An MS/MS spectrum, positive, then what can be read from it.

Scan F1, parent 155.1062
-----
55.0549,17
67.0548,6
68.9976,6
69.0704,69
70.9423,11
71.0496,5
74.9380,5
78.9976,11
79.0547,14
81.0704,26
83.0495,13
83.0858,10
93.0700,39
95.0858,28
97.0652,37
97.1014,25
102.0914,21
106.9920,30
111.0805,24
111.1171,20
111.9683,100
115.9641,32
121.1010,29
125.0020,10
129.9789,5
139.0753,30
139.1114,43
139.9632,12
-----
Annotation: Ion C9H15O2+, likely [M+H]+ of C9H14O2; structure open. Eluted at 33 s.
Peak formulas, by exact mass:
- 55.0549 C4H7+ (C5H8O2 lost)
- 67.0548 C5H7+ (C4H8O2 lost)
- 68.9976 C3HO2+ (C6H14 lost)
- 69.0704 C5H9+ (C4H6O2 lost)
- 71.0496 C4H7O+ (C5H8O lost)
- 79.0547 C6H7+ (C3H8O2 lost)
- 81.0704 C6H9+ (C3H6O2 lost)
- 83.0495 C5H7O+ (C4H8O lost)
- 83.0858 C6H11+ (C3H4O2 lost)
- 93.0700 C7H9+ (C2H6O2 lost)
- 95.0858 C7H11+ (C2H4O2 lost)
- 97.0652 C6H9O+ (C3H6O lost)
- 97.1014 C7H13+ (C2H2O2 lost)
- 111.0805 C7H11O+ (C2H4O lost)
- 111.1171 C8H15+ (CO2 lost)
- 139.0753 C8H11O2+ (CH4 lost)

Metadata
The study covers: Bacteria, Fungi
Acquired on: Q Exactive Plus
Material: building material coupon swab
Setting: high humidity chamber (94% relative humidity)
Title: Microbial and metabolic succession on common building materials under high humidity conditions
